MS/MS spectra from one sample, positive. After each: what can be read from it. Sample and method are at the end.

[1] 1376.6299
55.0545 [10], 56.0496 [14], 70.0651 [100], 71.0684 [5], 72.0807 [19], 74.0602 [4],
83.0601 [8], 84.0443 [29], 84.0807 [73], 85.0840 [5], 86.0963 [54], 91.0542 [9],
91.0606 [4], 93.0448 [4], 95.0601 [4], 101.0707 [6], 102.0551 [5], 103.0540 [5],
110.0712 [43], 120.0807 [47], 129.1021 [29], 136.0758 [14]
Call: Low-mass fragments fit 136.0758 C8H10NO+, 129.1021 C6H13N2O+, 120.0807 C8H10N+, 110.0712 C5H8N3+, 103.0540 C8H7+, 101.0707 C4H9N2O+, 91.0542 C7H7+, 86.0963 C5H12N+, 84.0807 C5H10N+, 84.0443 C4H6NO+, 83.0601 C4H7N2+, 72.0807 C4H10N+, 70.0651 C4H8N+, 56.0496 C3H6N+, 55.0545 C4H7+. Possible markers: 120.0807 (phenylalanine immonium), 110.0712 (histidine immonium), 86.0963 (leucine or isoleucine immonium). Formula: undetermined. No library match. Retention time: 4.9 min.

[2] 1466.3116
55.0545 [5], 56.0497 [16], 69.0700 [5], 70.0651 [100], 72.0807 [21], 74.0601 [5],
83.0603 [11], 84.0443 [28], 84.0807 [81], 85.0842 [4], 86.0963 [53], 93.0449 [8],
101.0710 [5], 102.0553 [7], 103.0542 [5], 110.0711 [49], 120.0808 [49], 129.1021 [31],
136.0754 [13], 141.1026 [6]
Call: Low-mass fragments fit 141.1026 C7H13N2O+, 136.0754 C8H10NO+, 129.1021 C6H13N2O+, 120.0808 C8H10N+, 110.0711 C5H8N3+, 103.0542 C8H7+, 102.0553 C4H8NO2+, 93.0449 C5H5N2+, 86.0963 C5H12N+, 84.0807 C5H10N+, 84.0443 C4H6NO+, 83.0603 C4H7N2+, 72.0807 C4H10N+, 70.0651 C4H8N+, 69.0700 C5H9+, 56.0497 C3H6N+, 55.0545 C4H7+. Possible markers: 120.0808 (phenylalanine immonium), 110.0711 (histidine immonium), 86.0963 (leucine or isoleucine immonium). Formula: undetermined. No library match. Retention time: 4.9 min.

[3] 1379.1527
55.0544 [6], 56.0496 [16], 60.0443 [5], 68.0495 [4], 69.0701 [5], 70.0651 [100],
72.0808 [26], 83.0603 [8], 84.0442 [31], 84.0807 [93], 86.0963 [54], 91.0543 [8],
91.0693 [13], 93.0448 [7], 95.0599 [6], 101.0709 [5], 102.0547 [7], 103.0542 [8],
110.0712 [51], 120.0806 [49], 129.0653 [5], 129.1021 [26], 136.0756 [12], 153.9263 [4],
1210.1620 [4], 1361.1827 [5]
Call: Low-mass fragments fit 136.0756 C8H10NO+, 129.1021 C6H13N2O+, 120.0806 C8H10N+, 110.0712 C5H8N3+, 103.0542 C8H7+, 102.0547 C4H8NO2+, 95.0599 C5H7N2+, 93.0448 C5H5N2+, 91.0543 C7H7+, 86.0963 C5H12N+, 84.0807 C5H10N+, 84.0442 C4H6NO+, 83.0603 C4H7N2+, 72.0808 C4H10N+, 70.0651 C4H8N+, 69.0701 C5H9+, 56.0496 C3H6N+, 55.0544 C4H7+. Possible markers: 120.0806 (phenylalanine immonium), 110.0712 (histidine immonium), 86.0963 (leucine or isoleucine immonium). Formula: undetermined. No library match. Retention time: 4.9 min.

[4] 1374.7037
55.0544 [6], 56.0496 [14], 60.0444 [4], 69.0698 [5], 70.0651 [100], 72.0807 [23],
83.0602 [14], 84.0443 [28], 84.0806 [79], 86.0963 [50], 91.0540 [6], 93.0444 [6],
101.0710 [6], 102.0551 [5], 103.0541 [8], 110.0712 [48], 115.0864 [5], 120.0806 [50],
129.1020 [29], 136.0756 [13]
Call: Low-mass fragments fit 136.0756 C8H10NO+, 129.1020 C6H13N2O+, 120.0806 C8H10N+, 110.0712 C5H8N3+, 103.0541 C8H7+, 101.0710 C4H9N2O+, 93.0444 C5H5N2+, 91.0540 C7H7+, 86.0963 C5H12N+, 84.0806 C5H10N+, 84.0443 C4H6NO+, 83.0602 C4H7N2+, 72.0807 C4H10N+, 70.0651 C4H8N+, 69.0698 C5H9+, 56.0496 C3H6N+, 55.0544 C4H7+. Possible markers: 120.0806 (phenylalanine immonium), 110.0712 (histidine immonium), 86.0963 (leucine or isoleucine immonium). Formula: undetermined. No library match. Retention time: 4.9 min.

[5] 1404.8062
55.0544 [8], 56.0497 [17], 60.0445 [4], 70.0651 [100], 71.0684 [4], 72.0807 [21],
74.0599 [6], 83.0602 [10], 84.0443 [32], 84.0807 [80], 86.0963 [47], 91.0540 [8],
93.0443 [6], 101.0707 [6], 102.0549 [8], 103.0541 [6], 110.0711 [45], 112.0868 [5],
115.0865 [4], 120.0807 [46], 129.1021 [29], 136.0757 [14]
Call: Low-mass fragments fit 136.0757 C8H10NO+, 129.1021 C6H13N2O+, 120.0807 C8H10N+, 110.0711 C5H8N3+, 103.0541 C8H7+, 102.0549 C4H8NO2+, 101.0707 C4H9N2O+, 93.0443 C5H5N2+, 91.0540 C7H7+, 86.0963 C5H12N+, 84.0807 C5H10N+, 84.0443 C4H6NO+, 83.0602 C4H7N2+, 74.0599 C3H8NO+, 72.0807 C4H10N+, 70.0651 C4H8N+, 56.0497 C3H6N+, 55.0544 C4H7+. Possible markers: 120.0807 (phenylalanine immonium), 110.0711 (histidine immonium), 86.0963 (leucine or isoleucine immonium). Formula: undetermined. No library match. Retention time: 4.9 min.

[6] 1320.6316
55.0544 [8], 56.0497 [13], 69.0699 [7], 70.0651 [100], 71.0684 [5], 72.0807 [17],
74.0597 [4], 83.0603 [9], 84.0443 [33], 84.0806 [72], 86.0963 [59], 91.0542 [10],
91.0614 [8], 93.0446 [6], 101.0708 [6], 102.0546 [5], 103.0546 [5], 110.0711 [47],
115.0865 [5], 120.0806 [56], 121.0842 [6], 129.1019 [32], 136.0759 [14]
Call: Low-mass fragments fit 136.0759 C8H10NO+, 129.1019 C6H13N2O+, 120.0806 C8H10N+, 110.0711 C5H8N3+, 103.0546 C8H7+, 102.0546 C4H8NO2+, 101.0708 C4H9N2O+, 93.0446 C5H5N2+, 91.0542 C7H7+, 86.0963 C5H12N+, 84.0806 C5H10N+, 84.0443 C4H6NO+, 83.0603 C4H7N2+, 72.0807 C4H10N+, 70.0651 C4H8N+, 69.0699 C5H9+, 56.0497 C3H6N+, 55.0544 C4H7+. Possible markers: 120.0806 (phenylalanine immonium), 110.0711 (histidine immonium), 86.0963 (leucine or isoleucine immonium). Formula: undetermined. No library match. Retention time: 4.9 min.

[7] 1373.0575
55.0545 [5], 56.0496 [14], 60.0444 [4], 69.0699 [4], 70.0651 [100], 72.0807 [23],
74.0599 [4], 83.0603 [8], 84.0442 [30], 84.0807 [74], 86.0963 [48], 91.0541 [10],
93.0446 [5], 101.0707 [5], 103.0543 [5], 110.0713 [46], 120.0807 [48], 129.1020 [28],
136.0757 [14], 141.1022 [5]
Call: Low-mass fragments fit 141.1022 C7H13N2O+, 136.0757 C8H10NO+, 129.1020 C6H13N2O+, 120.0807 C8H10N+, 110.0713 C5H8N3+, 93.0446 C5H5N2+, 91.0541 C7H7+, 86.0963 C5H12N+, 84.0807 C5H10N+, 84.0442 C4H6NO+, 83.0603 C4H7N2+, 72.0807 C4H10N+, 70.0651 C4H8N+, 56.0496 C3H6N+, 55.0545 C4H7+. Possible markers: 120.0807 (phenylalanine immonium), 110.0713 (histidine immonium), 86.0963 (leucine or isoleucine immonium). Formula: undetermined. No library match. Retention time: 4.9 min.

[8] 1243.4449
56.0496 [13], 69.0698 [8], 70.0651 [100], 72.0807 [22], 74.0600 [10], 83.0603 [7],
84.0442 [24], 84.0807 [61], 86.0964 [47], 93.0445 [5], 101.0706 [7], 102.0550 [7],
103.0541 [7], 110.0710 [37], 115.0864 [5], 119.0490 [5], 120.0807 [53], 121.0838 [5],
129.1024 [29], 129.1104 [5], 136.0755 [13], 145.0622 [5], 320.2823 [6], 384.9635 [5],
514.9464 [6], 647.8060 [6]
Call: Low-mass fragments fit 136.0755 C8H10NO+, 129.1024 C6H13N2O+, 120.0807 C8H10N+, 110.0710 C5H8N3+, 103.0541 C8H7+, 102.0550 C4H8NO2+, 101.0706 C4H9N2O+, 93.0445 C5H5N2+, 86.0964 C5H12N+, 84.0807 C5H10N+, 84.0442 C4H6NO+, 83.0603 C4H7N2+, 74.0600 C3H8NO+, 72.0807 C4H10N+, 70.0651 C4H8N+, 69.0698 C5H9+, 56.0496 C3H6N+. Possible markers: 120.0807 (phenylalanine immonium), 110.0710 (histidine immonium), 86.0964 (leucine or isoleucine immonium). Formula: undetermined. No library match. Retention time: 4.9 min.

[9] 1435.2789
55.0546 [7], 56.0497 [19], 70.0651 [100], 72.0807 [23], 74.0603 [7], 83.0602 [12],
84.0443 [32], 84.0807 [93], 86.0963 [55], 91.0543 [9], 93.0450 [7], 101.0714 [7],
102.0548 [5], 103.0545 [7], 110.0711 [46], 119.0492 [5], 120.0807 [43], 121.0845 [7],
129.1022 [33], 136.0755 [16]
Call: Low-mass fragments fit 136.0755 C8H10NO+, 129.1022 C6H13N2O+, 120.0807 C8H10N+, 110.0711 C5H8N3+, 103.0545 C8H7+, 101.0714 C4H9N2O+, 93.0450 C5H5N2+, 91.0543 C7H7+, 86.0963 C5H12N+, 84.0807 C5H10N+, 84.0443 C4H6NO+, 83.0602 C4H7N2+, 74.0603 C3H8NO+, 72.0807 C4H10N+, 70.0651 C4H8N+, 56.0497 C3H6N+, 55.0546 C4H7+. Possible markers: 136.0755 (tyrosine immonium), 120.0807 (phenylalanine immonium), 110.0711 (histidine immonium). Formula: undetermined. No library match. Retention time: 4.9 min.

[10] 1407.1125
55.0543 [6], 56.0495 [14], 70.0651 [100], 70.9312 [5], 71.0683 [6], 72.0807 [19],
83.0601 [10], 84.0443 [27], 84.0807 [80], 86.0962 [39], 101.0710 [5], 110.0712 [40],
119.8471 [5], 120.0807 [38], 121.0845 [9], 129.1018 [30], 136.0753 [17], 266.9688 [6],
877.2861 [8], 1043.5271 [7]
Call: Low-mass fragments fit 136.0753 C8H10NO+, 129.1018 C6H13N2O+, 120.0807 C8H10N+, 110.0712 C5H8N3+, 101.0710 C4H9N2O+, 86.0962 C5H12N+, 84.0807 C5H10N+, 84.0443 C4H6NO+, 83.0601 C4H7N2+, 72.0807 C4H10N+, 70.0651 C4H8N+, 56.0495 C3H6N+, 55.0543 C4H7+. Possible markers: 136.0753 (tyrosine immonium), 120.0807 (phenylalanine immonium), 110.0712 (histidine immonium). Formula: undetermined. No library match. Retention time: 4.9 min.

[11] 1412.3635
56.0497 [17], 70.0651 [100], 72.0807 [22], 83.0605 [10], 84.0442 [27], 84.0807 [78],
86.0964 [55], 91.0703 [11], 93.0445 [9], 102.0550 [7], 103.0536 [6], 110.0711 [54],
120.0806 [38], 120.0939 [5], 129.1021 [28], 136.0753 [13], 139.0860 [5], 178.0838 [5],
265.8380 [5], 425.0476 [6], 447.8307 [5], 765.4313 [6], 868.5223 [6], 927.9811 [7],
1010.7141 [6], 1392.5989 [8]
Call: Low-mass fragments fit 139.0860 C7H11N2O+, 136.0753 C8H10NO+, 129.1021 C6H13N2O+, 120.0806 C8H10N+, 110.0711 C5H8N3+, 103.0536 C8H7+, 102.0550 C4H8NO2+, 93.0445 C5H5N2+, 86.0964 C5H12N+, 84.0807 C5H10N+, 84.0442 C4H6NO+, 83.0605 C4H7N2+, 72.0807 C4H10N+, 70.0651 C4H8N+, 56.0497 C3H6N+. Possible markers: 120.0806 (phenylalanine immonium), 110.0711 (histidine immonium), 86.0964 (leucine or isoleucine immonium). Formula: undetermined. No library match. Retention time: 4.9 min.

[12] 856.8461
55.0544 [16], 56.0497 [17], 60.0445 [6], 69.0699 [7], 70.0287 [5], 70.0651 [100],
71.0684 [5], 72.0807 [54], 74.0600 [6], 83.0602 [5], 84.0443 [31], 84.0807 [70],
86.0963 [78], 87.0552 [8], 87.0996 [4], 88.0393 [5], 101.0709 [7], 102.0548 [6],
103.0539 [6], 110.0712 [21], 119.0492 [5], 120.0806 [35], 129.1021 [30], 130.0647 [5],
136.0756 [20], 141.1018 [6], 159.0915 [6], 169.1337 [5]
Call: Low-mass fragments fit 159.0915 C10H11N2+, 141.1018 C7H13N2O+, 136.0756 C8H10NO+, 129.1021 C6H13N2O+, 120.0806 C8H10N+, 110.0712 C5H8N3+, 103.0539 C8H7+, 102.0548 C4H8NO2+, 101.0709 C4H9N2O+, 88.0393 C3H6NO2+, 87.0552 C3H7N2O+, 86.0963 C5H12N+, 84.0807 C5H10N+, 84.0443 C4H6NO+, 74.0600 C3H8NO+, 72.0807 C4H10N+, 70.0651 C4H8N+, 69.0699 C5H9+, 60.0445 C2H6NO+, 56.0497 C3H6N+, 55.0544 C4H7+. Possible markers: 136.0756 (tyrosine immonium), 120.0806 (phenylalanine immonium), 110.0712 (histidine immonium). Formula: undetermined. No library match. Retention time: 4.9 min.

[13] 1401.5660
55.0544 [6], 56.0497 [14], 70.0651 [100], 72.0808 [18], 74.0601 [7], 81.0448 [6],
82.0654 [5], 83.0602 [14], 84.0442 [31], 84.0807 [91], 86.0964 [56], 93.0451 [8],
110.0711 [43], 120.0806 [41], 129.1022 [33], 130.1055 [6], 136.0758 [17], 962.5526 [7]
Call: Low-mass fragments fit 136.0758 C8H10NO+, 129.1022 C6H13N2O+, 120.0806 C8H10N+, 110.0711 C5H8N3+, 93.0451 C5H5N2+, 86.0964 C5H12N+, 84.0807 C5H10N+, 84.0442 C4H6NO+, 83.0602 C4H7N2+, 82.0654 C5H8N+, 81.0448 C4H5N2+, 74.0601 C3H8NO+, 72.0808 C4H10N+, 70.0651 C4H8N+, 56.0497 C3H6N+, 55.0544 C4H7+. Possible markers: 136.0758 (tyrosine immonium), 120.0806 (phenylalanine immonium), 110.0711 (histidine immonium). Formula: undetermined. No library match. Retention time: 4.9 min.

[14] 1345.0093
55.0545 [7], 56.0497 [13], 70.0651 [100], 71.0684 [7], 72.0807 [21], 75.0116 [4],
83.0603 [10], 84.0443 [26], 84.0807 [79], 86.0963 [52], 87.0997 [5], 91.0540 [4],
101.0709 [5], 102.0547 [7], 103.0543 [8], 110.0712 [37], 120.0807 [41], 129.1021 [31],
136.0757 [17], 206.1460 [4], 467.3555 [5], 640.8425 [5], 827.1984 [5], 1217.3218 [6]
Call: Low-mass fragments fit 136.0757 C8H10NO+, 129.1021 C6H13N2O+, 120.0807 C8H10N+, 110.0712 C5H8N3+, 103.0543 C8H7+, 102.0547 C4H8NO2+, 86.0963 C5H12N+, 84.0807 C5H10N+, 84.0443 C4H6NO+, 83.0603 C4H7N2+, 72.0807 C4H10N+, 70.0651 C4H8N+, 56.0497 C3H6N+, 55.0545 C4H7+. Possible markers: 136.0757 (tyrosine immonium), 120.0807 (phenylalanine immonium), 110.0712 (histidine immonium). Formula: undetermined. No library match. Retention time: 5.0 min.

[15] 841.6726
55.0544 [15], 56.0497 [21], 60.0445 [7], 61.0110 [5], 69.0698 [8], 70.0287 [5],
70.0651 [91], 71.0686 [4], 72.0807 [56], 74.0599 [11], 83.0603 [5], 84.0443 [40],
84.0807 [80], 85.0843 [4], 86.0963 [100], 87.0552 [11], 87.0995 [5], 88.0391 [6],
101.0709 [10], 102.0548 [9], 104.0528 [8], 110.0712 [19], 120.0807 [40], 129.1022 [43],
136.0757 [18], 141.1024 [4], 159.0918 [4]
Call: Low-mass fragments fit 136.0757 C8H10NO+, 129.1022 C6H13N2O+, 120.0807 C8H10N+, 110.0712 C5H8N3+, 102.0548 C4H8NO2+, 101.0709 C4H9N2O+, 88.0391 C3H6NO2+, 87.0552 C3H7N2O+, 86.0963 C5H12N+, 84.0807 C5H10N+, 84.0443 C4H6NO+, 83.0603 C4H7N2+, 74.0599 C3H8NO+, 72.0807 C4H10N+, 70.0651 C4H8N+, 70.0287 C3H4NO+, 69.0698 C5H9+, 60.0445 C2H6NO+, 56.0497 C3H6N+, 55.0544 C4H7+. Possible markers: 136.0757 (tyrosine immonium), 120.0807 (phenylalanine immonium), 110.0712 (histidine immonium). Formula: undetermined. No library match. Retention time: 5.0 min.

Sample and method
Species: Mus musculus
Acquired on: Q Exactive
Preparation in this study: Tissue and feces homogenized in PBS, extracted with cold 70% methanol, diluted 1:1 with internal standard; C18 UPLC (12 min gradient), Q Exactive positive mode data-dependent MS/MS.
Genotype: Baat knockout
Extract: 70% methanol
Material: cecum
Study: BAAT knockout mouse metabolome
